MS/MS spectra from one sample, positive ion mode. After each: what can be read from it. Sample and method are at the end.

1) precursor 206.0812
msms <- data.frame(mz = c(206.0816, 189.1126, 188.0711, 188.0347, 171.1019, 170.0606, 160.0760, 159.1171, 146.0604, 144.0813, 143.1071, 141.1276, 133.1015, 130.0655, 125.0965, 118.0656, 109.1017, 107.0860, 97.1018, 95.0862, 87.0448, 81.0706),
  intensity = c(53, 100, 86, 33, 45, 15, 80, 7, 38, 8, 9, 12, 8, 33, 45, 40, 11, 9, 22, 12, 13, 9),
  ion = c("precursor", NA, "C11H10NO2+ (H2O lost)", NA, NA, "C11H8NO+ (2 H2O lost)", "C10H10NO+ (CH2O2 lost)", NA, "C9H8NO+ (C2H4O2 lost)", "C10H10N+ (CH2O3 lost)", NA, NA, NA, "C9H8N+ (C2H4O3 lost)", NA, "C8H8N+ (C3H4O3 lost)", NA, "C8H11+ (C3HNO3 lost)", NA, NA, "C4H7O2+ (C7H5NO lost)", "C6H9+ (C5H3NO3 lost)"))
-> The ion is C11H12NO3+. Confidence 0.99. It comes off at 674 s.

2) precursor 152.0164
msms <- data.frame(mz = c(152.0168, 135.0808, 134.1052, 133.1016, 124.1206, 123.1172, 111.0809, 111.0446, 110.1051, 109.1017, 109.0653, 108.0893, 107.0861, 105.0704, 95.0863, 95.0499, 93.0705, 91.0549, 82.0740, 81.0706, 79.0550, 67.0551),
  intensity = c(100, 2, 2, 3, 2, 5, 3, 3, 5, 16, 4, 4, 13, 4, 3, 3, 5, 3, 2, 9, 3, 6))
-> No formula scored well. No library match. It comes off at 683 s.

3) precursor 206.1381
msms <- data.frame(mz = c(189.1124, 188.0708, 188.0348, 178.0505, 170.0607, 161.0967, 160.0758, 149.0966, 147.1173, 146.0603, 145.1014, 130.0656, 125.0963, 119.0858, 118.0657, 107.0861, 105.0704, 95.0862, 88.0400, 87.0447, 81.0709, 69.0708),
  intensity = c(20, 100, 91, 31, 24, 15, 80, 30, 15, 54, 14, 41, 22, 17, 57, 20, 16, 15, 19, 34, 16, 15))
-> Best ion formula, uncertain: C9H20NO4+. A better scan would help confirm this. Much of the strong signal is not assigned to this ion. It comes off at 699 s.

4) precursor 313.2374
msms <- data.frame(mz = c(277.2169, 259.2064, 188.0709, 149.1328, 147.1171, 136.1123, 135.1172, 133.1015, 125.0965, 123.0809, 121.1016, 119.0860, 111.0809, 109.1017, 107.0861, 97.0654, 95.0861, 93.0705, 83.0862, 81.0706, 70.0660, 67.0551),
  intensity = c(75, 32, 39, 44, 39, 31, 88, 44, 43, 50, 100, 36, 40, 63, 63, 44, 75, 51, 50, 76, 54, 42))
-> Precursor loses 2 H2O to 277.2169, 3 H2O to 259.2064. Small ions: 149.1328 C11H17+, 136.1123 C9H14N+, 135.1172 C10H15+, 121.1016 C9H13+, 111.0809 C7H11O+, 109.1017 C8H13+, 107.0861 C8H11+, 97.0654 C6H9O+, 95.0861 C7H11+, 93.0705 C7H9+, 83.0862 C6H11+, 81.0706 C6H9+, 70.0660 C4H8N+, 67.0551 C5H7+. No formula scored well. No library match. It comes off at 704 s.

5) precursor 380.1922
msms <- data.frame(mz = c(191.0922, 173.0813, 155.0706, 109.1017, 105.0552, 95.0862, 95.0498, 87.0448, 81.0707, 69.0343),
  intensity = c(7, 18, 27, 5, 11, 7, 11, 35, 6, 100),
  ion = c("C8H15O5+ (C8H15NO4 lost)", "C8H13O4+", "C8H11O3+", "C8H13+", "C4H9O3+", "C7H11+", "C6H7O+", "C4H7O2+", "C6H9+", "C4H5O+"))
-> [M+NH4]+ of C16H26O9; best candidate, uncertain: CC(O)CC(=O)OC(C)CC(=O)OC(C)CC(=O)OC(C)CC(=O)O. A better scan would help confirm this. Confidence 0.65. It comes off at 716 s.
Chance of each structure for C16H26O9 [M+NH4]+: 0.65 CC(O)CC(=O)OC(C)CC(=O)OC(C)CC(=O)OC(C)CC(=O)O | 0.35 not listed

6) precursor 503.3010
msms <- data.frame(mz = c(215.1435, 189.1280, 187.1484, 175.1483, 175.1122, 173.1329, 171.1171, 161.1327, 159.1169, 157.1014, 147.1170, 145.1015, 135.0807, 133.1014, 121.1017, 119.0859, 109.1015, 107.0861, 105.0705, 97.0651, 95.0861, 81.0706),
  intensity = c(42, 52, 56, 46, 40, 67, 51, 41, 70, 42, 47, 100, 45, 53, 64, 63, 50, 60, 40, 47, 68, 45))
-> Small ions: 173.1329 C13H17+, 171.1171 C13H15+, 161.1327 C12H17+, 159.1169 C12H15+, 157.1014 C12H13+, 147.1170 C11H15+, 145.1015 C11H13+, 133.1014 C10H13+, 121.1017 C9H13+, 119.0859 C9H11+, 109.1015 C8H13+, 107.0861 C8H11+, 105.0705 C8H9+, 95.0861 C7H11+, 81.0706 C6H9+. No formula scored well. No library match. It comes off at 719 s.

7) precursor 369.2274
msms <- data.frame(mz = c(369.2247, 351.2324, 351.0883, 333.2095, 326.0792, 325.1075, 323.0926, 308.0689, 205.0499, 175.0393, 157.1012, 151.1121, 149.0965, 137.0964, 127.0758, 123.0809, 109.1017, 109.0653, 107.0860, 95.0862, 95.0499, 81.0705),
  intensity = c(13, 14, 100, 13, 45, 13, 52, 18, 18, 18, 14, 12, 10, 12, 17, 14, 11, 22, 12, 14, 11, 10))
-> Best ion formula, uncertain: C20H33O6+. Much of the strong signal is not assigned to this ion. It comes off at 720 s.

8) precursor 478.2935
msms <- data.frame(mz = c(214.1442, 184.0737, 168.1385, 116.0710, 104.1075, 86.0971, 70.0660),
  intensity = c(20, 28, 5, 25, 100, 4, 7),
  ion = c("C11H20NO3+", "C5H15NO4P+", "C10H18NO+", "C5H10NO2+", "C5H14NO+", "C5H12N+", "C4H8N+"))
-> Likely formula C23H44NO7P ([M+H]+, ion C23H45NO7P+). Likely class: Glycerophospholipids. Confidence 0.82. It comes off at 721 s.

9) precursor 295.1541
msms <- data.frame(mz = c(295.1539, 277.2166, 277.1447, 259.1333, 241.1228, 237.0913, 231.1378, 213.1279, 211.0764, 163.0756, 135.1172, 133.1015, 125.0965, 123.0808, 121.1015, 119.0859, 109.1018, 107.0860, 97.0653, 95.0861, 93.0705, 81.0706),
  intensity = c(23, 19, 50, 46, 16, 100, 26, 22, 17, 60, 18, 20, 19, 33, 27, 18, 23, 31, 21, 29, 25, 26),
  ion = c("precursor", NA, "C16H21O4+ (H2O lost)", "C16H19O3+ (2 H2O lost)", "C16H17O2+ (3 H2O lost)", NA, NA, "C15H17O+ (CH6O4 lost)", "C14H11O2+ (C2H12O3 lost)", "C10H11O2+ (C6H12O3 lost)", "C10H15+ (C6H8O5 lost)", "C10H13+ (C6H10O5 lost)", "C8H13O+ (C8H10O4 lost)", "C8H11O+ (C8H12O4 lost)", "C9H13+ (C7H10O5 lost)", "C9H11+ (C7H12O5 lost)", "C8H13+ (C8H10O5 lost)", "C8H11+ (C8H12O5 lost)", "C6H9O+ (C10H14O4 lost)", "C7H11+", "C7H9+", "C6H9+"))
-> The ion is C16H23O5+. Confidence 0.98. It comes off at 730 s.

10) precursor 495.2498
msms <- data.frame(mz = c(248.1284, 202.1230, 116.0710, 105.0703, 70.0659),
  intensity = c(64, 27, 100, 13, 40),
  ion = c("C14H18NO3+", "C13H16NO+", "C5H10NO2+", "C8H9+", "C4H8N+"))
-> Best ion formula, uncertain: C28H35N2O6+. Likely class: Carboxylic acids and derivatives. Confidence 0.83. It comes off at 736 s.

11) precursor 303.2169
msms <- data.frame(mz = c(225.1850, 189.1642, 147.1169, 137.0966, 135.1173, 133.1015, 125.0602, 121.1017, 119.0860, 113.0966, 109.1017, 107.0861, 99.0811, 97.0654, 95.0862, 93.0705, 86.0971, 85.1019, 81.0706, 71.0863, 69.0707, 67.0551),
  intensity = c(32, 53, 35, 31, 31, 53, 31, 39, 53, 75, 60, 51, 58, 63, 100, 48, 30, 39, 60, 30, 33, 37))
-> Small ions: 113.0966 C7H13O+, 109.1017 C8H13+, 99.0811 C6H11O+, 97.0654 C6H9O+, 95.0862 C7H11+, 93.0705 C7H9+, 86.0971 C5H12N+, 85.1019 C6H13+, 81.0706 C6H9+, 71.0863 C5H11+, 69.0707 C5H9+, 67.0551 C5H7+. No formula scored well. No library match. It comes off at 753 s.

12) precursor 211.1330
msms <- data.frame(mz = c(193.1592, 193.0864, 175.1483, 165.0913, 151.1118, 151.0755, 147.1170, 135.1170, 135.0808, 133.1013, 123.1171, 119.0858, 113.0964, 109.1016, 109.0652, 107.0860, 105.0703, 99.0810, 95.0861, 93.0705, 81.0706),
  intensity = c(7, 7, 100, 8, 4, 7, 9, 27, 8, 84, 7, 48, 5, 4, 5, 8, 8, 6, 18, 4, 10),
  ion = c(NA, NA, NA, "C10H13O2+ (C2H6O lost)", "C10H15O+ (C2H4O2 lost)", "C9H11O2+ (C3H8O lost)", "C11H15+ (CH2O2 + H2O lost)", "C10H15+ (C2H4O3 lost)", "C9H11O+ (C3H8O2 lost)", "C10H13+ (C2H6O3 lost)", "C9H15+ (C3H4O3 lost)", "C9H11+ (C3H8O3 lost)", "C7H13O+ (C5H6O2 lost)", "C8H13+ (C4H6O3 lost)", "C7H9O+ (C5H10O2 lost)", "C8H11+ (C4H8O3 lost)", "C8H9+ (C4H10O3 lost)", "C6H11O+ (C6H8O2 lost)", "C7H11+ (C5H8O3 lost)", "C7H9+ (C5H10O3 lost)", "C6H9+ (C6H10O3 lost)"))
-> Likely formula C12H18O3 ([M+H]+, ion C12H19O3+). Confidence 0.75. It comes off at 764 s.

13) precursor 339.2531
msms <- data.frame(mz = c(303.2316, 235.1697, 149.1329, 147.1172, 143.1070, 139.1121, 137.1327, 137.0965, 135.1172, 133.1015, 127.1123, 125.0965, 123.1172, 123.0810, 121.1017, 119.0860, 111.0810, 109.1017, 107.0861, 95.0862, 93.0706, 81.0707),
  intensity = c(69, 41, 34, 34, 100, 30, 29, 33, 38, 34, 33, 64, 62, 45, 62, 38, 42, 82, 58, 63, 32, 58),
  ion = c(NA, "C15H23O2+ (C5H12O2 lost)", "C11H17+ (C9H18O4 lost)", "C11H15+ (C9H20O4 lost)", "C8H15O2+ (C12H20O2 lost)", "C9H15O+", "C10H17+", "C9H13O+", "C10H15+", "C10H13+", "C8H15O+", "C8H13O+", "C9H15+", "C8H11O+", "C9H13+", "C9H11+", "C7H11O+", "C8H13+", "C8H11+", "C7H11+", "C7H9+", "C6H9+"))
-> Likely formula C20H34O4 ([M+H]+, ion C20H35O4+). Confidence 0.76. It comes off at 766 s.

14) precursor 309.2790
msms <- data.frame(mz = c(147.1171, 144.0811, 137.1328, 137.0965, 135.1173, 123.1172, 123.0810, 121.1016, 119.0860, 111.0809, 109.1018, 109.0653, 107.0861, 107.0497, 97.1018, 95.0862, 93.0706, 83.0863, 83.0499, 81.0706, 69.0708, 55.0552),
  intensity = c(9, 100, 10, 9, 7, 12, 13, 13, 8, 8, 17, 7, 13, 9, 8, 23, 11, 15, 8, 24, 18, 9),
  ion = c("C11H15+ (C9H22O2 lost)", NA, "C10H17+ (C10H20O2 lost)", "C9H13O+ (C11H24O lost)", "C10H15+ (C10H22O2 lost)", "C9H15+ (C11H22O2 lost)", "C8H11O+ (C12H26O lost)", "C9H13+ (C11H24O2 lost)", "C9H11+ (C11H26O2 lost)", "C7H11O+ (C13H26O lost)", "C8H13+", "C7H9O+", "C8H11+", "C7H7O+", "C7H13+", "C7H11+", "C7H9+", "C6H11+", "C5H7O+", "C6H9+", "C5H9+", "C4H7+"))
-> The ion is C20H37O2+. Confidence 1.00. It comes off at 774 s.

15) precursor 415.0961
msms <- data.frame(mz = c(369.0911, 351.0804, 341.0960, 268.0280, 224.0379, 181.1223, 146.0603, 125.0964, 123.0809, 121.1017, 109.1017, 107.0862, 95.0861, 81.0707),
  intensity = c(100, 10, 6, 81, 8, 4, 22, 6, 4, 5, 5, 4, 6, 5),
  ion = c("C19H17N2O4S+ (CH2O2 lost)", "C19H15N2O3S+ (CH2O2 + H2O lost)", "C18H17N2O3S+ (C2H2O3 lost)", "C11H10NO5S+ (C9H9NO lost)", NA, NA, "C9H8NO+", "C8H13O+", "C8H11O+", "C9H13+", "C8H13+", "C8H11+", "C7H11+", "C6H9+"))
-> Best ion formula, uncertain: C20H19N2O6S+. Confidence 0.78. It comes off at 781 s.

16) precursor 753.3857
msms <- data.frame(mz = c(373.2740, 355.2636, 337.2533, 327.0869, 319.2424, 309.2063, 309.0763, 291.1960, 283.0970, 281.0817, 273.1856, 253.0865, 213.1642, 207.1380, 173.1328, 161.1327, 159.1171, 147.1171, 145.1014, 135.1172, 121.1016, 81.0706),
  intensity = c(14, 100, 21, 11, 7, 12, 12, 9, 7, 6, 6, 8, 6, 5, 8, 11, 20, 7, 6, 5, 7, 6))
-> Formula candidates: C42H57O12+, score 0.71. If right, neutral C42H56O12, [M+H]+. Under C42H57O12+: main product ions: 373.2740 C24H37O3+, 355.2636 C24H35O2+, 337.2533 C24H33O+, 327.0869 C18H15O6+, 319.2424 C24H31+, 309.2063 C18H29O4+, 309.0763 C18H13O5+, 291.1960 C18H27O3+, 283.0970 C17H15O4+, 281.0817 C17H13O4+, 273.1856 C18H25O2+, 253.0865 C16H13O3+, 213.1642 C16H21+, 207.1380 C13H19O2+, 173.1328 C13H17+, 161.1327 C12H17+, 159.1171 C12H15+, 147.1171 C11H15+, 145.1014 C11H13+, 135.1172 C10H15+, 121.1016 C9H13+, 81.0706 C6H9+. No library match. It comes off at 787 s.

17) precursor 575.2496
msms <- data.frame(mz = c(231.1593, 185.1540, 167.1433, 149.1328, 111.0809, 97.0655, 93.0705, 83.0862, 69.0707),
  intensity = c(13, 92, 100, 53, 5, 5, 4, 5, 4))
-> Formula candidates: C30H39O11+, score 0.78. Under C30H39O11+: peaks explained: 231.1593 C12H23O4+, 185.1540 C11H21O2+, 167.1433 C11H19O+, 149.1328 C11H17+, 111.0809 C7H11O+, 97.0655 C6H9O+, 93.0705 C7H9+, 83.0862 C6H11+, 69.0707 C5H9+. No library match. It comes off at 792 s.

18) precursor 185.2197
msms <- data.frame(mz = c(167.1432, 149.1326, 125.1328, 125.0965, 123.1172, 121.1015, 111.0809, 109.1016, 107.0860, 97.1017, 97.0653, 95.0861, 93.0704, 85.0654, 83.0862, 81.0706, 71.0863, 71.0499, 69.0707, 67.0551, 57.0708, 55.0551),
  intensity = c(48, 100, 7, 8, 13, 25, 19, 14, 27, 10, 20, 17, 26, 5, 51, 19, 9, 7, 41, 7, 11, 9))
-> No formula scored well. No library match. It comes off at 794 s.

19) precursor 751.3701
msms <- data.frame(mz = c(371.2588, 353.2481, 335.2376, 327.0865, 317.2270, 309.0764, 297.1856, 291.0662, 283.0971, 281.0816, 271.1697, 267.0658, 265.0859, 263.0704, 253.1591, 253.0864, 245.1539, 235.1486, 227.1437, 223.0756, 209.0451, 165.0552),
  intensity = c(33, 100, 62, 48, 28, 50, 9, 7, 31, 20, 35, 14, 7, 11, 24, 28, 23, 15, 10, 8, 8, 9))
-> Formula candidates: C42H55O12+, score 0.62. If right, neutral C42H54O12, [M+H]+. Under C42H55O12+: fragments: 371.2588 C24H35O3+, 353.2481 C24H33O2+, 335.2376 C24H31O+, 327.0865 C18H15O6+, 317.2270 C24H29+, 309.0764 C18H13O5+, 297.1856 C20H25O2+, 291.0662 C18H11O4+, 283.0971 C17H15O4+, 281.0816 C17H13O4+, 271.1697 C18H23O2+, 267.0658 C16H11O4+, 265.0859 C17H13O3+, 263.0704 C17H11O3+, 253.1591 C18H21O+, 253.0864 C16H13O3+, 245.1539 C16H21O2+, 235.1486 C18H19+, 227.1437 C16H19O+, 223.0756 C15H11O2+, 209.0451 C10H9O5+, 165.0552 C9H9O3+. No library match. It comes off at 801 s.

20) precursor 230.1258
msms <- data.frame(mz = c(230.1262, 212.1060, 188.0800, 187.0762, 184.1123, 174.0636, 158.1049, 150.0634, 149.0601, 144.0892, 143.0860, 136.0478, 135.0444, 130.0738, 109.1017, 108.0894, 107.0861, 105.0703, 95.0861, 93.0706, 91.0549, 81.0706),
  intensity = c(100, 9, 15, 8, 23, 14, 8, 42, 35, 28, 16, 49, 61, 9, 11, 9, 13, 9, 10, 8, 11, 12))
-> The ion is C15H17O2+. The selected precursor is its M+1 isotope peak. It comes off at 838 s.

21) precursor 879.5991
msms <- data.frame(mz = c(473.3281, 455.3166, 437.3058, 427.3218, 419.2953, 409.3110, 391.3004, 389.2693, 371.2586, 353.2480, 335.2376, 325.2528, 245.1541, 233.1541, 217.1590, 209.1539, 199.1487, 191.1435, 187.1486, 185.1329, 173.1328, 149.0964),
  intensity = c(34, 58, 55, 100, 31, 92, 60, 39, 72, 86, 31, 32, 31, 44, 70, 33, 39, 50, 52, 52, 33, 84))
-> Small ions: 173.1328 C13H17+. No formula scored well. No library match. It comes off at 846 s.

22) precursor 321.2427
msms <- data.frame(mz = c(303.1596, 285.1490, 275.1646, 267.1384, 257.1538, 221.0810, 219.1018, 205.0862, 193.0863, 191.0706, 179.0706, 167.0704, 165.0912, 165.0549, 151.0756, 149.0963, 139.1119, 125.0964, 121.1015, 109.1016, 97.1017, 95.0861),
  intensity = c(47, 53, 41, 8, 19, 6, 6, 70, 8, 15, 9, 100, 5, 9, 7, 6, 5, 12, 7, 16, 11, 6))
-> The ion is C20H33O3+. Much of the strong signal is not assigned to this ion. It comes off at 848 s.

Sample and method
Sample origin: Mus musculus
Acquired on: Q-Exactive
Preparation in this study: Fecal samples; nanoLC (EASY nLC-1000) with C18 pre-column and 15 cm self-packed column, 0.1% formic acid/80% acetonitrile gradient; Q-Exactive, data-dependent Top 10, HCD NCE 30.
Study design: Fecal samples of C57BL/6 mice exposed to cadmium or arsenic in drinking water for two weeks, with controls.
Sample metadata: time: 2 weeks exposure; strain: C57BL/6; medium: drinking water; method: nanoLC Q-Exactive positive DDA; material: feces
Data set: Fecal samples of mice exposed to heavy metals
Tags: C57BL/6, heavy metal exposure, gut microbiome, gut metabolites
